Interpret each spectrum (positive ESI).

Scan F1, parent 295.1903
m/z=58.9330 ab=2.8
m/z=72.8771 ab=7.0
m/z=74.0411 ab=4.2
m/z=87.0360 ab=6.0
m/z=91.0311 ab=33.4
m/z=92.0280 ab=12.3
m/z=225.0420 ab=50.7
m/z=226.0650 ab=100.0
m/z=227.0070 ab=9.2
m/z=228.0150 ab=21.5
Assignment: Likely siloxane background ion. This scan alone may not settle the call. tR 39 s.

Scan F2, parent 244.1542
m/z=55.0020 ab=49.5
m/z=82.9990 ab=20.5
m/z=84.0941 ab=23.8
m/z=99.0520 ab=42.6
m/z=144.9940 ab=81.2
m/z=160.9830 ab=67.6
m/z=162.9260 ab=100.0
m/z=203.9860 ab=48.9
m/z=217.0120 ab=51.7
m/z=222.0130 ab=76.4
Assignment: Composition C12H22NO4+; not identified further. This scan alone may not settle the call. Much of the strong signal is not assigned to this ion. tR 39 s.

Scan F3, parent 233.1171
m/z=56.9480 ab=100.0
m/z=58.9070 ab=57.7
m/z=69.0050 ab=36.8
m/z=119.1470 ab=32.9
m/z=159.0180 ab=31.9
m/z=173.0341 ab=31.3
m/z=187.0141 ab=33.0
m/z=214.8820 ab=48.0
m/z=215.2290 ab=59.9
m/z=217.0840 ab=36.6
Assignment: Tentative composition C14H17O3+. This ion alone may not settle the call. Much of the strong signal is not assigned to this ion. tR 39 s.

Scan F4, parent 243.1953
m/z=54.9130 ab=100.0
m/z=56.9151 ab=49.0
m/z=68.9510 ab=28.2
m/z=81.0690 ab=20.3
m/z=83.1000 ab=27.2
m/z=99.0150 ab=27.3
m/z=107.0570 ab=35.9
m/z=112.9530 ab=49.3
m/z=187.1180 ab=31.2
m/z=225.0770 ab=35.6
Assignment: No annotation. tR 39 s.

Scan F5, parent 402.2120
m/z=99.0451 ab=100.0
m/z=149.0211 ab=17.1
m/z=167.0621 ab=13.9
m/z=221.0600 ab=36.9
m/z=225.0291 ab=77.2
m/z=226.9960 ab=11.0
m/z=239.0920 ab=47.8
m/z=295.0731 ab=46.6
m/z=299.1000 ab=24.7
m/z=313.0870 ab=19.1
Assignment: Tentative composition C19H32NO8+. This scan alone may not settle the call. tR 39 s.

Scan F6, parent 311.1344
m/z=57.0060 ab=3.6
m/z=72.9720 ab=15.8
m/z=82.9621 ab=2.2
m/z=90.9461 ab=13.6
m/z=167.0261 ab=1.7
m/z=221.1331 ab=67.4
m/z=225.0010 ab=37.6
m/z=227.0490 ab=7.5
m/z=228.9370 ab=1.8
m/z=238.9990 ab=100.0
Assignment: Likely siloxane background ion. This scan alone may not settle the call. tR 40 s.

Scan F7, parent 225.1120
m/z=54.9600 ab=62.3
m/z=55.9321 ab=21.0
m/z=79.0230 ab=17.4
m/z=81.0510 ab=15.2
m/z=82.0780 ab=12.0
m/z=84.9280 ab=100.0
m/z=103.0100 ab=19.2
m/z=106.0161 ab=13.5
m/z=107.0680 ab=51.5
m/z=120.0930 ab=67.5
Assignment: Composition C12H17O4+; not identified further. This scan alone may not settle the call. Much of the strong signal is not assigned to this ion. tR 40 s.

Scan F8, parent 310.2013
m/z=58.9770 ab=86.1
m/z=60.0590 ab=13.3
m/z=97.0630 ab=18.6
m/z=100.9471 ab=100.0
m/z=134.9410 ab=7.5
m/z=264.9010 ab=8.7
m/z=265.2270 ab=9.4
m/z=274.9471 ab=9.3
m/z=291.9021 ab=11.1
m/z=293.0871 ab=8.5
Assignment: Tentative composition C17H28NO4+. Much of the strong signal is not assigned to this ion. tR 40 s.

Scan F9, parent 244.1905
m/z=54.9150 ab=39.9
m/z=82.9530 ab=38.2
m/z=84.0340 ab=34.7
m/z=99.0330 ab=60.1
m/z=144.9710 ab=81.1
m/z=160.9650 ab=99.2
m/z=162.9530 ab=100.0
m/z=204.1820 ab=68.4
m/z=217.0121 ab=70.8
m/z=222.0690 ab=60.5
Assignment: Tentative composition C13H26NO3+. This scan alone may not settle the call. Much of the strong signal is not assigned to this ion. tR 40 s.

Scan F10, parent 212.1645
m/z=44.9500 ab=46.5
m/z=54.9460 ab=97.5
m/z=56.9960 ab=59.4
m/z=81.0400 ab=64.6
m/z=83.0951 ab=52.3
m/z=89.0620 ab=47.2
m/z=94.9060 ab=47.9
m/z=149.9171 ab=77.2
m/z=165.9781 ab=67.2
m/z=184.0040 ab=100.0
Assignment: Tentative composition C12H22NO2+. tR 40 s.

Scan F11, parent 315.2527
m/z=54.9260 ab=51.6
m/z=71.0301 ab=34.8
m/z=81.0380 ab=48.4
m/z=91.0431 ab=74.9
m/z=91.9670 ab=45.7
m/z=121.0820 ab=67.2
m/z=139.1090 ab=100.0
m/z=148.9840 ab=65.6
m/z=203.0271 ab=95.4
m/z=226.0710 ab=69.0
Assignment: Tentative composition C18H35O4+. Much of the strong signal is not assigned to this ion. tR 41 s.

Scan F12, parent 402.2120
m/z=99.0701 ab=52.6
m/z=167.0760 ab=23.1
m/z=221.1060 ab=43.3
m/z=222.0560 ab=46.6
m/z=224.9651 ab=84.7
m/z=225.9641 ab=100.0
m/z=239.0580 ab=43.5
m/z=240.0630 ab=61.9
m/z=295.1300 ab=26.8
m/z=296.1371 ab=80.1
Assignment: Tentative composition C19H32NO8+. This scan alone may not settle the call. Much of the strong signal is not assigned to this ion. tR 41 s.

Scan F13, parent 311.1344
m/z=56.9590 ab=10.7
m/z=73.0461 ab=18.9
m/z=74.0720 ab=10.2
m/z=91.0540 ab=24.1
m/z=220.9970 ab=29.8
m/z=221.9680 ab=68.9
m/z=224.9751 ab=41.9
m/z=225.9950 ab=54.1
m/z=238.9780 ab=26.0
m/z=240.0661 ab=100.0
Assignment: Likely siloxane background ion. This scan alone may not settle the call. tR 41 s.

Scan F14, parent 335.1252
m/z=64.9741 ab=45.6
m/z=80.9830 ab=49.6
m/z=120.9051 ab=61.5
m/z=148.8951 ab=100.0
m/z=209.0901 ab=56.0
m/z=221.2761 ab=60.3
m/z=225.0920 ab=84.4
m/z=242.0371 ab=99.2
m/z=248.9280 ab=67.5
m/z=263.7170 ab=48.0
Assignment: Tentative composition C19H20NaO4+. Much of the strong signal is not assigned to this ion. tR 41 s.

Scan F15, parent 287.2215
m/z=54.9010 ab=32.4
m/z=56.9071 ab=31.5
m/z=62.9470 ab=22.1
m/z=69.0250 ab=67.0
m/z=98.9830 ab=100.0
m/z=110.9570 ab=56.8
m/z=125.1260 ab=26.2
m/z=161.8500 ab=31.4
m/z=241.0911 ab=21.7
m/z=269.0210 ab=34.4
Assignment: No confident match or formula. tR 41 s.

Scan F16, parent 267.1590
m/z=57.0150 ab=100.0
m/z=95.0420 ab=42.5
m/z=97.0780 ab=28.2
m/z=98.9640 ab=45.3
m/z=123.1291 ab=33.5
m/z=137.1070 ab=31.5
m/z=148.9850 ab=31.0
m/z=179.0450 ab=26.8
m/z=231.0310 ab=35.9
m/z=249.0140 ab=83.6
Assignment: Tentative composition C15H23O4+. This scan alone may not settle the call. Much of the strong signal is not assigned to this ion. tR 41 s.

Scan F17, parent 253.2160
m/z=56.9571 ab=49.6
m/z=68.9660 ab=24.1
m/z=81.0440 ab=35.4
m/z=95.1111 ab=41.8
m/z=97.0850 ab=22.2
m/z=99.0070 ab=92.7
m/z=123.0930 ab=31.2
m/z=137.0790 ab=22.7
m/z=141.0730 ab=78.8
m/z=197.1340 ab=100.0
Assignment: Not annotated. tR 41 s.

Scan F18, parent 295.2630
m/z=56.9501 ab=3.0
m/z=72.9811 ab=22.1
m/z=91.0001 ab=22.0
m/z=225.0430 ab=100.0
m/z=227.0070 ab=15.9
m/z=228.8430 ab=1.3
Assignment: Likely siloxane background ion. This scan alone may not settle the call. tR 41 s.

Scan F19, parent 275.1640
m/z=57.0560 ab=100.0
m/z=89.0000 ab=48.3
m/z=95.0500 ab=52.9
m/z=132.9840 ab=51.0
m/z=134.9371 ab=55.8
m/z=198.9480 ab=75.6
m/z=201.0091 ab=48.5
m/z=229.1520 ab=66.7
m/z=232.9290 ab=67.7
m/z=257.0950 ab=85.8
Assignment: Unknown. tR 42 s.

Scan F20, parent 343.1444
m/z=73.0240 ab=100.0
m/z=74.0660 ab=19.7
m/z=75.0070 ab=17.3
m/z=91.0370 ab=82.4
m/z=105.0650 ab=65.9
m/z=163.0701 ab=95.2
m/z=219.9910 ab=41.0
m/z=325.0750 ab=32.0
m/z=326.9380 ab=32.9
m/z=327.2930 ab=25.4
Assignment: No annotation. tR 42 s.

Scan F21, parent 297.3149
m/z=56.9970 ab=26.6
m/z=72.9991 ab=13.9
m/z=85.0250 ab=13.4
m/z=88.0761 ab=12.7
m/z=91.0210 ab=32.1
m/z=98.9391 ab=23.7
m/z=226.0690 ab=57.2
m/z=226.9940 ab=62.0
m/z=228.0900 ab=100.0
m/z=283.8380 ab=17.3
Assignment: Unknown. tR 42 s.

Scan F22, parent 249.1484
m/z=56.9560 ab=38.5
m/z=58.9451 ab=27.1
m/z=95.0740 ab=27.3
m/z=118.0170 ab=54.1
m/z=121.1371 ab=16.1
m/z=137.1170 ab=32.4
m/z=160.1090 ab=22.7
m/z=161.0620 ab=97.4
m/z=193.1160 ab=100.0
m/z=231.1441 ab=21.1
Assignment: Tentative composition C15H21O3+. Much of the strong signal is not assigned to this ion. tR 42 s.

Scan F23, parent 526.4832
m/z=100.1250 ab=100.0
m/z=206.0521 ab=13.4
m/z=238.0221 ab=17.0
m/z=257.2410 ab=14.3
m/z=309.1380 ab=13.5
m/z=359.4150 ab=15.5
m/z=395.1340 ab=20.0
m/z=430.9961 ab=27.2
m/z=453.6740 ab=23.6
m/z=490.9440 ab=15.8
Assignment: Tentative composition C32H64NO4+. Much of the strong signal is not assigned to this ion. tR 42 s.

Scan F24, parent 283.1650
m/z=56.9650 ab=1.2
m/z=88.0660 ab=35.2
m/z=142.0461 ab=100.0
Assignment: Tentative composition C14H23N2O4+. This scan alone may not settle the call. Much of the strong signal is not assigned to this ion. tR 42 s.

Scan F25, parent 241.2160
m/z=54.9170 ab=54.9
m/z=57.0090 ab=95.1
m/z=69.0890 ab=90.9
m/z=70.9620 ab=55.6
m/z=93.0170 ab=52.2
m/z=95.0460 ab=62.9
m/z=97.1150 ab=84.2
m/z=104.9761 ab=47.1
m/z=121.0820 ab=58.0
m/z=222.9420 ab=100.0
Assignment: Tentative composition C15H29O2+. Much of the strong signal is not assigned to this ion. tR 42 s.

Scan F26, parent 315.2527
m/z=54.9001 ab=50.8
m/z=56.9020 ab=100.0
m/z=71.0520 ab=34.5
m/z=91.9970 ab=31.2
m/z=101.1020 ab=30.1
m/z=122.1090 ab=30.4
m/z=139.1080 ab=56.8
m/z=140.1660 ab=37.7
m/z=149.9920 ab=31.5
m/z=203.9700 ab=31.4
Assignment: Tentative composition C18H35O4+. Much of the strong signal is not assigned to this ion. tR 42 s.

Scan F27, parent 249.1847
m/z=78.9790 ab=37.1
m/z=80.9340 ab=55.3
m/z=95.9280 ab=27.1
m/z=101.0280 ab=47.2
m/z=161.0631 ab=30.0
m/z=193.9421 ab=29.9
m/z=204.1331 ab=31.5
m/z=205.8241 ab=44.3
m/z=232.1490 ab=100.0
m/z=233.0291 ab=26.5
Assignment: Unknown. tR 42 s.

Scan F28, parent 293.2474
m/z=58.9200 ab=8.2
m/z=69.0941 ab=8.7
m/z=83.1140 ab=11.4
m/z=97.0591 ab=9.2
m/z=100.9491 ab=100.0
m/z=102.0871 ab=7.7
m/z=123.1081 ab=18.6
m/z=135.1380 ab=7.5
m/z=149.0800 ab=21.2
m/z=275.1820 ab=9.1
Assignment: Tentative composition C19H33O2+. This scan alone may not settle the call. Much of the strong signal is not assigned to this ion. tR 43 s.

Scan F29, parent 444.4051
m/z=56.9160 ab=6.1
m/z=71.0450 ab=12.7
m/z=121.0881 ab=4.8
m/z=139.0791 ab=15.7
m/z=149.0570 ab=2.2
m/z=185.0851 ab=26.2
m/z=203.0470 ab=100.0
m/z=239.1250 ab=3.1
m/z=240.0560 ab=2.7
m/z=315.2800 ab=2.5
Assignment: Composition C26H54NO4+; not identified further. This scan alone may not settle the call. Much of the strong signal is not assigned to this ion. tR 43 s.

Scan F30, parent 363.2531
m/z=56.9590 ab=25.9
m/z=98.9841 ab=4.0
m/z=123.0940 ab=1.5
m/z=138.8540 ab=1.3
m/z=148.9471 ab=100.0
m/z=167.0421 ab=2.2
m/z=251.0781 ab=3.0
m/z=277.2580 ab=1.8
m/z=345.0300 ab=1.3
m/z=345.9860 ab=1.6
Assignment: Composition C22H35O4+; not identified further. This scan alone may not settle the call. Much of the strong signal is not assigned to this ion. tR 43 s.

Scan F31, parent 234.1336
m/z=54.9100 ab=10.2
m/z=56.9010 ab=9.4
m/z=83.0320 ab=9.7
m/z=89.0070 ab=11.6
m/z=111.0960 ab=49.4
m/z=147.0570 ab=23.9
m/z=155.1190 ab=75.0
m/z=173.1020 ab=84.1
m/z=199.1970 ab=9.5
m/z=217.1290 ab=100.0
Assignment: Tentative composition C10H20NO5+. Much of the strong signal is not assigned to this ion. tR 43 s.

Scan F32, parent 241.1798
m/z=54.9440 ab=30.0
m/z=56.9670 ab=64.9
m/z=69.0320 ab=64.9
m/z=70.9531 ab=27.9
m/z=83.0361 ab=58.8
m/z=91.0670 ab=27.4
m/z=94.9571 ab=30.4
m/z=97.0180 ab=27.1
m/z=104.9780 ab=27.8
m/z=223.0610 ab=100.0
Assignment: Unknown. tR 43 s.

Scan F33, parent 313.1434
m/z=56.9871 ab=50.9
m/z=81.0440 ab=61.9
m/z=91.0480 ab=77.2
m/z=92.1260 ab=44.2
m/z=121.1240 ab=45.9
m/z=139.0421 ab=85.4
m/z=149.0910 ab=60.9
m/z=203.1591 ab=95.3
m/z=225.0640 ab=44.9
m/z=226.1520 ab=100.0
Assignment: Unassigned. tR 43 s.

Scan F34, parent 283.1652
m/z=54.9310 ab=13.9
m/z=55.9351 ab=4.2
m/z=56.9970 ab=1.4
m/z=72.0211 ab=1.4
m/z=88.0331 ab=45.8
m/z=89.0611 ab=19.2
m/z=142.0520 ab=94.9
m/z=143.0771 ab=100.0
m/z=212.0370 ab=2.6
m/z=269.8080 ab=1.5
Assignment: Tentative composition C14H23N2O4+. This scan alone may not settle the call. Much of the strong signal is not assigned to this ion. tR 43 s.

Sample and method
Organism: Homo sapiens
Acquired on: Orbitrap Eclipse
Preparation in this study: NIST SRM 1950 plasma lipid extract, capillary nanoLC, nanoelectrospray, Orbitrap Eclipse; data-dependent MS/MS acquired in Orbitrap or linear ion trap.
Method: MS/MS in quadrupole linear ion trap
Material: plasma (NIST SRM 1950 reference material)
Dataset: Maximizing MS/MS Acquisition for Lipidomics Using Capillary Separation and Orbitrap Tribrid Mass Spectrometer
